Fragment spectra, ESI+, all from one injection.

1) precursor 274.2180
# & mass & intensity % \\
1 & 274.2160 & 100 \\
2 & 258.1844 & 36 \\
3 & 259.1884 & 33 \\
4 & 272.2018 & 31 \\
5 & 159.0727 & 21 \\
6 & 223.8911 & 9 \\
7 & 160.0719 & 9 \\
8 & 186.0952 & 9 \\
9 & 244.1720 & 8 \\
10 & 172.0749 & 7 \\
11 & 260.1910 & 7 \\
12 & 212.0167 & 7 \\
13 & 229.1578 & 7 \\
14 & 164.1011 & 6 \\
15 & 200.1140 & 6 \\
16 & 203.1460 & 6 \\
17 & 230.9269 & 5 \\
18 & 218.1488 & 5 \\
Best ion formula, uncertain: C18H28NO+. This scan alone may not settle the call. RT = 367 s

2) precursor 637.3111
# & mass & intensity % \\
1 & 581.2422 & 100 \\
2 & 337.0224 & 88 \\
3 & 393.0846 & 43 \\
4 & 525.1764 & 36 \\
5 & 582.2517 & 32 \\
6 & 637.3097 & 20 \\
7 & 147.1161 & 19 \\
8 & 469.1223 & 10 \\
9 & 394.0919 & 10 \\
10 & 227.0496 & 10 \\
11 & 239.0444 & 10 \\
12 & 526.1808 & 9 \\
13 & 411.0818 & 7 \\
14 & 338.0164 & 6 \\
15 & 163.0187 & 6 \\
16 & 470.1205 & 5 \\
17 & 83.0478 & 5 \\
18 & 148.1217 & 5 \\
Best ion formula, uncertain: C33H51O8P2+. Confidence 0.58. RT = 378 s.
Chance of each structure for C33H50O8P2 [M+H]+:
  CC(C)(C)c1ccc(OP2(=O)OCC3(CO2)COP(=O)(Oc2ccc(C(C)(C)C)cc2C(C)(C)C)OC3)c(C(C)(C)C)c1 (0.47)
  something else (0.53)
Peaks:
  83.0478: C5H7O+
  147.1161: C11H15+
  393.0846: C15H23O8P2+
  469.1223: C21H27O8P2+
  525.1764: C25H35O8P2+
  581.2422: C29H43O8P2+
  637.3097: precursor

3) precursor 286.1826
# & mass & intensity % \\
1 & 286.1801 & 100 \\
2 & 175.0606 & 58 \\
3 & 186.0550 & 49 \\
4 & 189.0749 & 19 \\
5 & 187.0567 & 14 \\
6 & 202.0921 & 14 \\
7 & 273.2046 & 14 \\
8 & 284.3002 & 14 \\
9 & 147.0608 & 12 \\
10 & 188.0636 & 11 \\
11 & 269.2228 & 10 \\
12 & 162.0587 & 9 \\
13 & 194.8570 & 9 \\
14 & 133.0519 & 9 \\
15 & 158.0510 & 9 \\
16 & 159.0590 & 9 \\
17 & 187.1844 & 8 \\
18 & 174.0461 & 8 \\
Best ion formula, uncertain: C18H24NO2+. This scan alone may not settle the call. RT = 388 s

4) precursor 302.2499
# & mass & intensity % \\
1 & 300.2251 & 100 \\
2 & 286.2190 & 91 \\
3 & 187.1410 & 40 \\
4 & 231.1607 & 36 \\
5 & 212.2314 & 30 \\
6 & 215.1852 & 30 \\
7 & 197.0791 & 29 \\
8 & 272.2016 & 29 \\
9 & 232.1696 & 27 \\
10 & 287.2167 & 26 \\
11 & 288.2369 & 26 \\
Best ion formula, uncertain: C20H32NO+. This scan alone may not settle the call. RT = 399 s

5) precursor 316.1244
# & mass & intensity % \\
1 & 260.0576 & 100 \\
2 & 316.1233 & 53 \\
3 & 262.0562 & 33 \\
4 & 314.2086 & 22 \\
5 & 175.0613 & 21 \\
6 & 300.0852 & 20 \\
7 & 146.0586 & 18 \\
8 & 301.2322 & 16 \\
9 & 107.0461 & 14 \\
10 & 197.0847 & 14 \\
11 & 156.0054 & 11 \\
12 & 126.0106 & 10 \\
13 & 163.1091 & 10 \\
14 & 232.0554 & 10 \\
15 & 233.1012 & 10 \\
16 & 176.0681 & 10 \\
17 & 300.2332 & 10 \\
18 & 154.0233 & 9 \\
[M+H]+ of C17H18ClN3O; best candidate, uncertain: Bumetrizole, Cc1cc(-n2nc3ccc(Cl)cc3n2)c(O)c(C(C)(C)C)c1. Confidence 0.58. RT = 419 s.
Chance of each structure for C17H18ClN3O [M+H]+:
  Bumetrizole, Cc1cc(-n2nc3ccc(Cl)cc3n2)c(O)c(C(C)(C)C)c1 (0.58)
  something else (0.42)
Peaks:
  126.0106: C6H5ClN+
  146.0586: C9H8NO+
  175.0613: C7H12ClN2O+
  197.0847: C10H14ClN2+
  260.0576: C13H11ClN3O+
  316.1233: precursor

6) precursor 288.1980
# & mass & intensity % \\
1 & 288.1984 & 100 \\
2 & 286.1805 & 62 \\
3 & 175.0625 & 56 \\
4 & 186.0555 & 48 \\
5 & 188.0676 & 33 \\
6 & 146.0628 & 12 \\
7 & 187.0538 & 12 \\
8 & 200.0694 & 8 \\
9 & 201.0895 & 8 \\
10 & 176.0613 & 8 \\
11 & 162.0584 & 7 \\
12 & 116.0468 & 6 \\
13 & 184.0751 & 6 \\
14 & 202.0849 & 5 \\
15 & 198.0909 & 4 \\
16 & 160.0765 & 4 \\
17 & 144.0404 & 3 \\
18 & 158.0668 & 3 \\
Best ion formula, uncertain: C18H26NO2+. This scan alone may not settle the call. RT = 424 s

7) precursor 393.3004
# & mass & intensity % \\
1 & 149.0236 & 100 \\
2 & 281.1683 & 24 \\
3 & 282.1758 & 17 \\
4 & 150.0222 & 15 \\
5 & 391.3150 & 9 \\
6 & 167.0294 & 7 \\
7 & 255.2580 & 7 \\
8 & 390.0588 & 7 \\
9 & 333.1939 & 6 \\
Ion formula C22H42NaO4+; adduct and structure open. This scan alone may not settle the call. RT = 425 s

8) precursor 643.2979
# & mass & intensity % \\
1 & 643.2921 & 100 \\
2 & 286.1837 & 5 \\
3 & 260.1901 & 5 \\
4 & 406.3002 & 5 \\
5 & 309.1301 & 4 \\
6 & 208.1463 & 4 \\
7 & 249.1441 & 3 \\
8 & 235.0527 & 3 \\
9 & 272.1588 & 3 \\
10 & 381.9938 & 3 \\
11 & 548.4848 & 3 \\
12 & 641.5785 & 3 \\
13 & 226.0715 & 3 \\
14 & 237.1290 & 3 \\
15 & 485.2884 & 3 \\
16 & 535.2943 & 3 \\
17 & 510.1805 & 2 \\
Ion C33H50NaO7P2+, likely [M+Na]+ of C33H50O7P2; structure open. Another ion of the same compound would help confirm this. Confidence 0.78. RT = 426 s.
Peaks:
  237.1290: C17H17O+
  249.1441: C13H22NaO3+
  643.2921: precursor

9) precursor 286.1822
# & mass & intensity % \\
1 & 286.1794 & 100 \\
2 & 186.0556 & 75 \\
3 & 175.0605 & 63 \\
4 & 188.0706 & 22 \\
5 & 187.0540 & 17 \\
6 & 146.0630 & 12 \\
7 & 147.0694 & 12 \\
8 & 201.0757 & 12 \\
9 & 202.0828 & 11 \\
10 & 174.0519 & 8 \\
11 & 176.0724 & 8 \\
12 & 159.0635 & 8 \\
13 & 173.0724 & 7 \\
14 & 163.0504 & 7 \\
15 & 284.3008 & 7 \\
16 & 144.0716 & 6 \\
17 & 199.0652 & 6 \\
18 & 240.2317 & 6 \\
Probably not a sample metabolite as such: calcium adduct ion, CaC15H29NNa+. Confidence 0.79. RT = 430 s

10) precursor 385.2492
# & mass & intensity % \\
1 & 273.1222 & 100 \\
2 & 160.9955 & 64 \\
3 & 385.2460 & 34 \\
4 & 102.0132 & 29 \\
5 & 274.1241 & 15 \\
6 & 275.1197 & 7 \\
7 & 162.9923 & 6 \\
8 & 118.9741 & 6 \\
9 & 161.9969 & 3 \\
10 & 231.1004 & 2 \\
Ion C19H37N4S2+, likely [M+H]+ of C19H36N4S2; structure open. Confidence 0.71. RT = 436 s.
Chance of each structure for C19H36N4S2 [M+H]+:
  6-(dioctylamino)-1H-1,3,5-triazine-2,4-dithione, CCCCCCCCN(CCCCCCCC)c1nc(=S)[nH]c(=S)[nH]1 (0.10)
  6-[bis(2-ethylhexyl)amino]-1H-1,3,5-triazine-2,4-dithione, CCCCC(CC)CN(CC(CC)CCCC)c1nc(=S)[nH]c(=S)[nH]1 (0.06)
  something else (0.84)
Peaks:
  118.9741: C2H3N2S2+
  273.1222: C11H21N4S2+
  385.2460: precursor

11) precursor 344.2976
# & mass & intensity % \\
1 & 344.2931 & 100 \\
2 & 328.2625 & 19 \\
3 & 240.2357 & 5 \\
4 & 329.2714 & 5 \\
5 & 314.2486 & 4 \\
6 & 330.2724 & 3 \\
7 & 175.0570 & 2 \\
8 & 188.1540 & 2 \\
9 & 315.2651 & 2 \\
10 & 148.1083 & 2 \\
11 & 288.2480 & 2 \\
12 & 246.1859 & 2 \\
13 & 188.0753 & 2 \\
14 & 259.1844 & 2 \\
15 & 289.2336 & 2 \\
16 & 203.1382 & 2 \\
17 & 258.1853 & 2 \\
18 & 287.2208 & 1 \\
Best ion formula, uncertain: C23H38NO+. This scan alone may not settle the call. Confidence 0.71. RT = 444 s.
Peaks:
  246.1859: C16H24NO+
  258.1853: C17H24NO+
  314.2486: C21H32NO+
  315.2651: C22H35O+
  328.2625: C22H34NO+
  344.2931: precursor

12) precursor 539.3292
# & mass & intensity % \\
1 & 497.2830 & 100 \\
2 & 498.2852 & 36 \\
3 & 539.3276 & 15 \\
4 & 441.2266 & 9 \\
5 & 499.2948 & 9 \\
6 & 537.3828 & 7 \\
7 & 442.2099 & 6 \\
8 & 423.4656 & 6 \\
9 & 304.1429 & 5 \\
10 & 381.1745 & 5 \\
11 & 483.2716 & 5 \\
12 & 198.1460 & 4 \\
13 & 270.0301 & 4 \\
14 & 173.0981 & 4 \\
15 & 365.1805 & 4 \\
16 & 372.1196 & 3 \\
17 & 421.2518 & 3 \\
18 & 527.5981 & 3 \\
Ion C31H49NaO4P+, likely [M+Na]+ of C31H49O4P; structure open. Another ion of the same compound would help confirm this. Confidence 0.70. RT = 446 s.
Peaks:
  497.2830: C28H43NaO4P+
  539.3276: precursor

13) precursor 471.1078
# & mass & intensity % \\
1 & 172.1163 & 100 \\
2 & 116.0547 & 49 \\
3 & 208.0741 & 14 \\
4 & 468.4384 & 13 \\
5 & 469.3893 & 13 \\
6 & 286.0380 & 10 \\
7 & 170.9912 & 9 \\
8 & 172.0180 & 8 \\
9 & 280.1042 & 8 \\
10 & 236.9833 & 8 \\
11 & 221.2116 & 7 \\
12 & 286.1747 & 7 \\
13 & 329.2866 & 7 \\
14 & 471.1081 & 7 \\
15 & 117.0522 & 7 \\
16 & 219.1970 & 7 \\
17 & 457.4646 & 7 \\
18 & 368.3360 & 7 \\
Ion formula C26H16N4NaO4+; adduct and structure open. Another ion of the same compound would help confirm this. RT = 446 s

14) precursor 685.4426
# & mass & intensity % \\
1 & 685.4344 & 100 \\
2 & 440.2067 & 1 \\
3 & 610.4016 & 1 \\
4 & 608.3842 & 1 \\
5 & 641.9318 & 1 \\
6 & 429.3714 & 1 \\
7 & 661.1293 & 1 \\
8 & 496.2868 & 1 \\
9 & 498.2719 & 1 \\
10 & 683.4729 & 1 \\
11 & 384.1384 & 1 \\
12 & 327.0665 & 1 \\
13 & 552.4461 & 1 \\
Best ion formula, uncertain: C42H63NaO4P+. Another ion of the same compound would help confirm this. RT = 452 s

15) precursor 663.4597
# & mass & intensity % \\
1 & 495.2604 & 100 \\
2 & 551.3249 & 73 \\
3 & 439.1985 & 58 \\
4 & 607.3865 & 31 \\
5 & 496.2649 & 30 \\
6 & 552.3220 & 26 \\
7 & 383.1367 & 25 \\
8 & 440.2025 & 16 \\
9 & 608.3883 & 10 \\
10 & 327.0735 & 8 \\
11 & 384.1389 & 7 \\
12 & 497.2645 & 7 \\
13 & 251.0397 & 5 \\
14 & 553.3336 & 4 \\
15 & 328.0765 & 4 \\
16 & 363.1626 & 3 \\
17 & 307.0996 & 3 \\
[M+H]+ of C42H63O4P, probably Tris(2,4-di-tert-butylphenyl)phosphate, CC(C)(C)c1ccc(OP(=O)(Oc2ccc(C(C)(C)C)cc2C(C)(C)C)Oc2ccc(C(C)(C)C)cc2C(C)(C)C)c(C(C)(C)C)c1. Class: Organic phosphoric acids and derivatives. Confidence 0.84. RT = 455 s.
Chance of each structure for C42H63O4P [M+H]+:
  Tris(2,4-di-tert-butylphenyl)phosphate, CC(C)(C)c1ccc(OP(=O)(Oc2ccc(C(C)(C)C)cc2C(C)(C)C)Oc2ccc(C(C)(C)C)cc2C(C)(C)C)c(C(C)(C)C)c1 (0.84)
  something else (0.16)
Peaks:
  383.1367: C22H24O4P+
  439.1985: C26H32O4P+
  495.2604: C30H40O4P+
  551.3249: C34H48O4P+
  607.3865: C38H56O4P+

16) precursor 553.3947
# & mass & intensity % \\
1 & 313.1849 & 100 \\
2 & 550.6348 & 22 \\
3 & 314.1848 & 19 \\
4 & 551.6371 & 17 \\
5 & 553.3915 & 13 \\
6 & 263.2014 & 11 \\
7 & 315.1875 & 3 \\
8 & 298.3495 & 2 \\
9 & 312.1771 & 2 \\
[M+Na]+ of C30H58O5S; probably CCCCCCCCCCCCOC(=O)CCSCCC(=O)OCCCCCCC(O)CCCCC or a near isomer. Class: Carboxylic acids and derivatives. Another ion of the same compound would help confirm this. Confidence 0.83. RT = 465 s.
Peaks:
  313.1849: C17H29O3S+
  553.3915: precursor

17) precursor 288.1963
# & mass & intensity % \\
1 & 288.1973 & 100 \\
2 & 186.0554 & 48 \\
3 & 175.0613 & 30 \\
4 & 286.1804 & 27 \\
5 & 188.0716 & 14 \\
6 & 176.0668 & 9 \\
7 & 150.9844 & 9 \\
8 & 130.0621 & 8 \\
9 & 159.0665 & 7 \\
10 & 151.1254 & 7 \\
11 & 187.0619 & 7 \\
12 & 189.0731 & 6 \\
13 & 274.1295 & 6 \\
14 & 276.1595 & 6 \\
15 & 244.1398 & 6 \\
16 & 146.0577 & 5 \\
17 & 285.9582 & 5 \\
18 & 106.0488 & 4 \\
Ion formula C18H26NO2+; adduct and structure open. RT = 472 s

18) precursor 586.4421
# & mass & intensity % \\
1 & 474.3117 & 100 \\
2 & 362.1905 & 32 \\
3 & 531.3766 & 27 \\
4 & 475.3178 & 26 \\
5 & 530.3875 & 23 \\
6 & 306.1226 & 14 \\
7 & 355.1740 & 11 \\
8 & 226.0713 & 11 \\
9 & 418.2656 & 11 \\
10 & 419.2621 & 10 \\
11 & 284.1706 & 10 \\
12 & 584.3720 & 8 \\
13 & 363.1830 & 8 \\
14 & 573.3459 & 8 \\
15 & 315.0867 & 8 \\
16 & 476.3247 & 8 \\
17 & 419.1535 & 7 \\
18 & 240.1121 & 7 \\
Ion C36H61NO3P+, likely [M+H]+ of C36H60NO3P; structure open. Class: Benzene and substituted derivatives. This scan alone may not settle the call. Confidence 0.70. RT = 490 s.
Peaks:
  306.1226: C16H21NO3P+
  362.1905: C20H29NO3P+
  474.3117: C28H45NO3P+
  476.3247: C28H47NO3P+

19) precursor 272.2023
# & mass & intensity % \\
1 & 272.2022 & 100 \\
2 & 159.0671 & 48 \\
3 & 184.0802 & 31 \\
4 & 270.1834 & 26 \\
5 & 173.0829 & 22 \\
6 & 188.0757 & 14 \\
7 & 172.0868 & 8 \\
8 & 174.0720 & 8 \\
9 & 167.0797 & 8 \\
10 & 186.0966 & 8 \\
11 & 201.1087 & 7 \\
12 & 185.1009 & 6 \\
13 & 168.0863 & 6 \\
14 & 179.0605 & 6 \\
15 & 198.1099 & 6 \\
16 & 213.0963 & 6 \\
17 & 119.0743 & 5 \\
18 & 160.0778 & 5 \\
Best ion formula, uncertain: C18H26NO+. RT = 503 s

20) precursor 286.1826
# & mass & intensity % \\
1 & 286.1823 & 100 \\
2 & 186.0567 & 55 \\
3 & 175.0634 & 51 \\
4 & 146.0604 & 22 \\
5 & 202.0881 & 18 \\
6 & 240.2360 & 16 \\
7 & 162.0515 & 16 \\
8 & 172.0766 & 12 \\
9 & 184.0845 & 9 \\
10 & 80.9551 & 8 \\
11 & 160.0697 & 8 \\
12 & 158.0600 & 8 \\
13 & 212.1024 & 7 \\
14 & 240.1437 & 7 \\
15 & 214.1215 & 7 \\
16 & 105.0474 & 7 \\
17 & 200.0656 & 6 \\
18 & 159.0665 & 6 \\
Ion C18H24NO2+, likely [M+H]+ of C18H23NO2; structure open. Class: Quinolines and derivatives. This scan alone may not settle the call. Confidence 0.83. RT = 505 s.
Chance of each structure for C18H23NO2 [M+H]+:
  1-hydroxy-2-(non-1-en-1-yl)quinolin-4-one, CCCCCCCC=Cc1cc(=O)c2ccccc2n1O (0.30)
  CCCCCCCC=Cc1[nH]c2ccccc2c(=O)c1O (in silico) (0.06)
  something else (0.64)
Peaks:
  146.0604: C9H8NO+
  158.0600: C10H8NO+
  172.0766: C11H10NO+
  186.0567: C11H8NO2+
  202.0881: C12H12NO2+
  214.1215: C14H16NO+

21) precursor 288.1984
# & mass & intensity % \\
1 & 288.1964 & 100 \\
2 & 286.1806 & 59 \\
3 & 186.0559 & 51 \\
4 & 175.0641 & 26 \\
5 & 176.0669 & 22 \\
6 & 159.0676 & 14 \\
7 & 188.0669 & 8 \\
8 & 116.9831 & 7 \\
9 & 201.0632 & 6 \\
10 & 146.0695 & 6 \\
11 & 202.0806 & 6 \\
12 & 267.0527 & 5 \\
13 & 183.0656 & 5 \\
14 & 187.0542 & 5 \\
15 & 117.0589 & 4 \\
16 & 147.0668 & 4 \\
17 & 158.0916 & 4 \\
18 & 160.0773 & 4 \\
Best ion formula, uncertain: C18H26NO2+. This scan alone may not settle the call. RT = 507 s

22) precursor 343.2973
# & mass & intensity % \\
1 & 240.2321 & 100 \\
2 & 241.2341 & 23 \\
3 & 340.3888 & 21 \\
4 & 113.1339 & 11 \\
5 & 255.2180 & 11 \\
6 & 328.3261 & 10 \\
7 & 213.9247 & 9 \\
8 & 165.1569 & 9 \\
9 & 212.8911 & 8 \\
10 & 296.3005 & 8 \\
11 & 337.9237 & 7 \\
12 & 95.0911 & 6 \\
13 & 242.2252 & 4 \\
Best ion formula, uncertain: C19H39N2O3+. Confidence 0.88. RT = 513 s.
Peaks:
  113.1339: C8H17+
  240.2321: C15H30NO+

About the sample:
Source: Pseudomonas aeruginosa
MS platform: microTOF LC
Study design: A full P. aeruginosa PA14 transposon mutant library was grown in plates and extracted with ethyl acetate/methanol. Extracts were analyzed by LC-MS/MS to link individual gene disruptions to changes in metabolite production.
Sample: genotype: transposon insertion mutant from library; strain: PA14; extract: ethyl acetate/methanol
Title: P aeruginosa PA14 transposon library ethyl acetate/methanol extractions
Keywords: proteomics
